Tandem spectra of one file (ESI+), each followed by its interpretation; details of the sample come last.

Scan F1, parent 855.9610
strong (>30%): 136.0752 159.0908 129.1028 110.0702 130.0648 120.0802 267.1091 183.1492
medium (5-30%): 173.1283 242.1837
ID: Fragments with one fitting formula: 130.0648 C9H8N+, 129.1028 C6H13N2O+, 120.0802 C8H10N+. Often a marker: 130.0648 (indole methylene), 120.0802 (phenylalanine immonium); isomers are possible. No confident formula. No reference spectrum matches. Elutes at 391 s.

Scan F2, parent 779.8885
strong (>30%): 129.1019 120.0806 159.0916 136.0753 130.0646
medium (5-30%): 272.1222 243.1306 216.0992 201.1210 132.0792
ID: Fragments with one fitting formula: 130.0646 C9H8N+, 120.0806 C8H10N+. Often a marker: 130.0646 (indole methylene), 120.0806 (phenylalanine immonium); isomers are possible. No confident formula. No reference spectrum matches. Elutes at 358 s.

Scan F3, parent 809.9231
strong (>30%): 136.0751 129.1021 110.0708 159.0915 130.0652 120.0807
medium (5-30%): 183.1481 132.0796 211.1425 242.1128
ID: Fragments with one fitting formula: 130.0652 C9H8N+, 120.0807 C8H10N+. Often a marker: 130.0652 (indole methylene), 120.0807 (phenylalanine immonium); isomers are possible. No confident formula. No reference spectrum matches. Elutes at 391 s.

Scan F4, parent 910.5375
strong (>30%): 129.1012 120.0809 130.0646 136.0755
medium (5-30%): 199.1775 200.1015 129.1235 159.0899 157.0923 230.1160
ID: Fragments with one fitting formula: 130.0646 C9H8N+, 120.0809 C8H10N+. Often a marker: 130.0646 (indole methylene), 120.0809 (phenylalanine immonium); isomers are possible. No confident formula. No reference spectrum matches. Elutes at 378 s.

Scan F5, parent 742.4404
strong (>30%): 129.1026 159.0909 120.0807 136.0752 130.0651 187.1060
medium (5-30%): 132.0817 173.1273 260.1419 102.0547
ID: Fragments with one fitting formula: 130.0651 C9H8N+, 120.0807 C8H10N+, 102.0547 C4H8NO2+. Often a marker: 130.0651 (indole methylene), 120.0807 (phenylalanine immonium); isomers are possible. No confident formula. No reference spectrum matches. Elutes at 364 s.

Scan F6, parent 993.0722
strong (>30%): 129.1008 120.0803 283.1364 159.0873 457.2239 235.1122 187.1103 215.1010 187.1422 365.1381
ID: Fragments with one fitting formula: 120.0803 C8H10N+. Often a marker: 120.0803 (phenylalanine immonium); isomers are possible. No confident formula. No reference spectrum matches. Elutes at 387 s.

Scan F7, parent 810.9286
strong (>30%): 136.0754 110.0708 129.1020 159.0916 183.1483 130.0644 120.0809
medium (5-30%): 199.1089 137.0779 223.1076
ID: Fragments with one fitting formula: 120.0809 C8H10N+. Often a marker: 120.0809 (phenylalanine immonium); isomers are possible. No confident formula. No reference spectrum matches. Elutes at 390 s.

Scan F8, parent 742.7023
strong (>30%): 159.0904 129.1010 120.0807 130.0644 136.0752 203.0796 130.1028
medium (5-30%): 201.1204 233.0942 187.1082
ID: Fragments with one fitting formula: 130.0644 C9H8N+, 120.0807 C8H10N+. Often a marker: 130.0644 (indole methylene), 120.0807 (phenylalanine immonium); isomers are possible. No confident formula. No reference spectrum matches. Elutes at 365 s.

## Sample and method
Sample origin: Homo sapiens
Instrument: maXis
Method: aqueous extract, maXis
Material: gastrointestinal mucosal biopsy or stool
Data set: Human dataset
